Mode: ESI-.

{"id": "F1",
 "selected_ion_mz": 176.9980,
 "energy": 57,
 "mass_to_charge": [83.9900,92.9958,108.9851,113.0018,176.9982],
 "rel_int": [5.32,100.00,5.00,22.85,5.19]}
Tentative composition C4H2F5O2-. Elutes at 73 s.
Fragment ions: 92.9958 C3F3- (loss of CH2F2O2); 113.0018 C3HF4- (loss of CHFO2); 176.9982 precursor

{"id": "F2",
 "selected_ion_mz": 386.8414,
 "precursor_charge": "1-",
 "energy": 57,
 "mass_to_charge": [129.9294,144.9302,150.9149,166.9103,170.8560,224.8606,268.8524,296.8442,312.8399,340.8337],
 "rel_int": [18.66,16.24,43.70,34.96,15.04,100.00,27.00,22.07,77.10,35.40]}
Likely inorganic or metal-containing ion. Elutes at 71 s.

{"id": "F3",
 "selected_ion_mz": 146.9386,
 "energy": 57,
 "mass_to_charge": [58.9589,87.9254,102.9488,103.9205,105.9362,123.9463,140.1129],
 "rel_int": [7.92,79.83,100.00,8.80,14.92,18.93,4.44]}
Likely inorganic or metal-containing ion. Elutes at 75 s.

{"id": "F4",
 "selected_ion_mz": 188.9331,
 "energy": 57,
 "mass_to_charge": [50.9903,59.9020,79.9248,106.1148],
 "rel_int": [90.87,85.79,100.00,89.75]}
Likely inorganic or metal-containing ion. This scan alone may not settle the call. Elutes at 62 s.

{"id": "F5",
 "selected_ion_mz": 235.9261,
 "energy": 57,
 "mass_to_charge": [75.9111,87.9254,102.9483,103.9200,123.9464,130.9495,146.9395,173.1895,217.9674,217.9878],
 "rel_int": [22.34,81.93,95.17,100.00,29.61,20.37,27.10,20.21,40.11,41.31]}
Likely inorganic or metal-containing ion. Elutes at 77 s.

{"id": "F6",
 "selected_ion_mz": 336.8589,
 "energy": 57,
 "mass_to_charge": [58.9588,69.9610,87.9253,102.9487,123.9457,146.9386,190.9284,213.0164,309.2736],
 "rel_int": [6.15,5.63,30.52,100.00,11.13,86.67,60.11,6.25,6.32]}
Likely inorganic or metal-containing ion. Elutes at 67 s.

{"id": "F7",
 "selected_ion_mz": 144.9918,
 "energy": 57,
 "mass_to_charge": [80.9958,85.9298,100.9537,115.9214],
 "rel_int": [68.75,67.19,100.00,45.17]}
Tentative composition C3HF4O2-. Much of the strong signal is not assigned to this ion. Elutes at 64 s.

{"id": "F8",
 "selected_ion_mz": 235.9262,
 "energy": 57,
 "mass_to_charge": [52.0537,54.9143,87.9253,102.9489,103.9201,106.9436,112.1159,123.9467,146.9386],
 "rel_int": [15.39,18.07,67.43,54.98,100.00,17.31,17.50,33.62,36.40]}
Likely inorganic or metal-containing ion. Elutes at 63 s.

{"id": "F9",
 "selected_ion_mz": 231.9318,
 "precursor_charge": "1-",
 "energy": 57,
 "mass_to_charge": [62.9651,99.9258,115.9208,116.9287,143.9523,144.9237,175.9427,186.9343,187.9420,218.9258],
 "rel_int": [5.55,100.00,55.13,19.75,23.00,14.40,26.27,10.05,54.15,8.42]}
Likely inorganic or metal-containing ion. Elutes at 71 s.

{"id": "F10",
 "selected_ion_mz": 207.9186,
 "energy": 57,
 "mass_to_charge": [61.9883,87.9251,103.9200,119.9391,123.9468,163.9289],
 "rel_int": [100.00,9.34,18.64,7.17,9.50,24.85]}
Likely inorganic or metal-containing ion. Elutes at 84 s.

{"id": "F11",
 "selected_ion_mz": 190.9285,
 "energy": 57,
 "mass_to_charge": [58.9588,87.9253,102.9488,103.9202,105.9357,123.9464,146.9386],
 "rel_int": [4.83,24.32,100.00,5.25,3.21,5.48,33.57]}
Likely inorganic or metal-containing ion. Elutes at 83 s.

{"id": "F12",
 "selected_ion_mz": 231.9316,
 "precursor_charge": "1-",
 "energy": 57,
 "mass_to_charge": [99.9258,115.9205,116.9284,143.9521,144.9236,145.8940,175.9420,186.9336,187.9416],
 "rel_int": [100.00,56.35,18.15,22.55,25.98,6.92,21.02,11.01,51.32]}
Likely inorganic or metal-containing ion. Elutes at 76 s.

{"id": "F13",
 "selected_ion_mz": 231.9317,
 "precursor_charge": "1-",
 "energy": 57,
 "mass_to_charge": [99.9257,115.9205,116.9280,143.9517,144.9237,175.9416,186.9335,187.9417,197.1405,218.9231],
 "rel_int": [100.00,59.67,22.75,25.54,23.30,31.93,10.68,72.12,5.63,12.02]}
Likely inorganic or metal-containing ion. Elutes at 67 s.

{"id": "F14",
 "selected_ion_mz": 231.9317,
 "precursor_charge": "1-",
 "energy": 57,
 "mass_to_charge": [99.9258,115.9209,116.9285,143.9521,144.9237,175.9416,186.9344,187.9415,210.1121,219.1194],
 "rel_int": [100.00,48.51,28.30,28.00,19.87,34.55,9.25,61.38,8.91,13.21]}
Likely inorganic or metal-containing ion. Elutes at 80 s.

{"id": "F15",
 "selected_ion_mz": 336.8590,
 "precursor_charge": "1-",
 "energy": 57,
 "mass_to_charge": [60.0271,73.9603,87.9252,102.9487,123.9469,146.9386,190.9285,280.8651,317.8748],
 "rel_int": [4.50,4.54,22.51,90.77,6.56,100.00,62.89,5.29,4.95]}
Likely inorganic or metal-containing ion. Elutes at 72 s.

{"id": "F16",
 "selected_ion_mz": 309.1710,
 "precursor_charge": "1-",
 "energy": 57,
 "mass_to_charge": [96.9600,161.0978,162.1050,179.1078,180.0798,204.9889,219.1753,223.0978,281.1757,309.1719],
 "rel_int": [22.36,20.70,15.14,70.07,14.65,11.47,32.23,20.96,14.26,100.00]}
C17H25O5-; most likely C17H26O5 as [M-H]-. No structure assigned. Elutes at 69 s.
Fragment ions: 161.0978 C11H13O- (loss of C6H12O4); 162.1050 C11H14O-•; 179.1078 C11H15O2- (loss of C6H10O3); 180.0798 C10H12O3-•; 219.1753 C15H23O- (loss of C2H2O4); 223.0978 C12H15O4- (loss of C5H10O); 281.1757 C16H25O4- (loss of CO); 309.1719 precursor

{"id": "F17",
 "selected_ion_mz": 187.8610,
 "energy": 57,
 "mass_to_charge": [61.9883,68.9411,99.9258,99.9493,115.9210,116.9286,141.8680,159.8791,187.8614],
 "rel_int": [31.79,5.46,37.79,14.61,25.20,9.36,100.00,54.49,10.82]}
Likely inorganic or metal-containing ion. Elutes at 72 s.

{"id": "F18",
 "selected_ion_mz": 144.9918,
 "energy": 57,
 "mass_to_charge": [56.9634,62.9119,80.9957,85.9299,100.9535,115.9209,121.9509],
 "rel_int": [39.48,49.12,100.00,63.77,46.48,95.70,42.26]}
Tentative composition C3HF4O2-. Much of the strong signal is not assigned to this ion. The spectrum may be mixed. Elutes at 70 s.

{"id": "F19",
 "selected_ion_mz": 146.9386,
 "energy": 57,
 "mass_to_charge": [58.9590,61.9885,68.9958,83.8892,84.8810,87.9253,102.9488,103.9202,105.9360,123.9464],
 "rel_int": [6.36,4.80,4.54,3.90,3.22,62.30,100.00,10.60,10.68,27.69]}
Likely inorganic or metal-containing ion. Elutes at 71 s.

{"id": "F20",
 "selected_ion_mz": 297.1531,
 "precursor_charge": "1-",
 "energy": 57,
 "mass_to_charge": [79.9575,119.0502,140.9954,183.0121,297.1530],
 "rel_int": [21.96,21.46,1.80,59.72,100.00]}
Tentatively 4-decan-3-ylbenzenesulfonic acid, CCCCCCCC(CC)c1ccc(S(=O)(=O)O)cc1 or a related isomer (C16H26O3S, [M-H]-). Likely class: Benzene and substituted derivatives. Elutes at 73 s.
Structure candidates for C16H26O3S [M-H]-, most likely first: 4-decan-3-ylbenzenesulfonic acid, CCCCCCCC(CC)c1ccc(S(=O)(=O)O)cc1 (26%); 4-decan-5-ylbenzenesulfonic acid, CCCCCC(CCCC)c1ccc(S(=O)(=O)O)cc1 (13%); C10-LAS, CCCCCCC(CCC)c1ccc(S(=O)(=O)O)cc1 (10%); 4-decan-2-ylbenzenesulfonic acid, CCCCCCCCC(C)c1ccc(S(=O)(=O)O)cc1 (9%); something else (42%)
Fragment ions: 119.0502 C8H7O- (loss of C8H18O2S); 183.0121 C8H7O3S- (loss of C8H18); 297.1530 precursor

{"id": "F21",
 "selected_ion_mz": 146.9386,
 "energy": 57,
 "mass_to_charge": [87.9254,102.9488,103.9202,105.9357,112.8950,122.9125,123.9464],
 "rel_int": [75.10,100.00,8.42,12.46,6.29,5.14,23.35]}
Likely inorganic or metal-containing ion. Elutes at 79 s.

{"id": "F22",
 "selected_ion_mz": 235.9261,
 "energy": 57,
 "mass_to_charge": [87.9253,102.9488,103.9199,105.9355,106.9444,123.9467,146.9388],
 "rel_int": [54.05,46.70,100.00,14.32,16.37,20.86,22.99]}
Likely inorganic or metal-containing ion. Elutes at 72 s.

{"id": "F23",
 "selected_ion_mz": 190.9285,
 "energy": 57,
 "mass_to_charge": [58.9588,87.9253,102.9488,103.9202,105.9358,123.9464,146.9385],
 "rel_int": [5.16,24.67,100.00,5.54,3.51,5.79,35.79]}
Likely inorganic or metal-containing ion. Elutes at 74 s.

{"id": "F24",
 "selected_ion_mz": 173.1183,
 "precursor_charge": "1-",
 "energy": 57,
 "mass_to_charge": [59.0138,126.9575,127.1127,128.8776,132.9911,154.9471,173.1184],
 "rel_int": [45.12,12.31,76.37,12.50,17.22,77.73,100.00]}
Composition C9H17O3-; not identified further. This scan alone may not settle the call. Elutes at 74 s.
Fragment ions: 59.0138 C2H3O2- (loss of C7H14O); 127.1127 C8H15O- (loss of CH2O2); 173.1184 precursor

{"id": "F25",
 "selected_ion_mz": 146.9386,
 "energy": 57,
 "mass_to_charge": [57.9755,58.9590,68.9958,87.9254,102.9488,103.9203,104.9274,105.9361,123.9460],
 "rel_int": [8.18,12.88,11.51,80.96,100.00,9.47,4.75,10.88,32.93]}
Likely inorganic or metal-containing ion. Elutes at 66 s.

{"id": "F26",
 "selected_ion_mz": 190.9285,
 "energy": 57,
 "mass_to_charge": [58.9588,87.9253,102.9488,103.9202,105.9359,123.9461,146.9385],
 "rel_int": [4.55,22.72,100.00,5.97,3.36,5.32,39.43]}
Likely inorganic or metal-containing ion. Elutes at 70 s.

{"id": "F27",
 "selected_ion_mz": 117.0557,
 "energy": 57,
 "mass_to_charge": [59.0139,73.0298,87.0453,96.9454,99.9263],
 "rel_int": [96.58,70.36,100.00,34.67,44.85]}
C5H9O3-; most likely C5H10O3 as [M-H]-. No structure assigned. Elutes at 82 s.
Structure candidates for C5H10O3 [M-H]-, most likely first: 3-methylidenebutane-1,2,4-triol, C=C(CO)C(O)CO (14%); 3,3-dihydroxypentan-2-one, CCC(O)(O)C(C)=O (6%); COC(=O)CC(C)O (3%); something else (77%)
Fragment ions: 59.0139 C2H3O2- (loss of C3H6O); 73.0298 C3H5O2- (loss of C2H4O); 87.0453 C4H7O2- (loss of CH2O)

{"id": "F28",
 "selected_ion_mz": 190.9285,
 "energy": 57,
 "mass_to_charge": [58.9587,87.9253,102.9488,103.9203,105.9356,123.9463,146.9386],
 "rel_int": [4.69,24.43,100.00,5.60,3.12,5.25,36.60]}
Likely inorganic or metal-containing ion. Elutes at 65 s.

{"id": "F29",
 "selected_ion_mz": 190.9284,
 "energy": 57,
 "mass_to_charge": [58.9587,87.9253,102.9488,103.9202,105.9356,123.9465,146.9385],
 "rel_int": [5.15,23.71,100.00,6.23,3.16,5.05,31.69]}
Likely inorganic or metal-containing ion. Elutes at 78 s.

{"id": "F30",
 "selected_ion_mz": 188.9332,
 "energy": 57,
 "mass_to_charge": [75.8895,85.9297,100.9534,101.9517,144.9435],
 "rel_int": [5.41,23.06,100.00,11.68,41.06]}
Likely inorganic or metal-containing ion. Elutes at 84 s.

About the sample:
Mass spectrometer: Thermo Q Exactive HF hybrid Orbitrap
Run type: blank
Project: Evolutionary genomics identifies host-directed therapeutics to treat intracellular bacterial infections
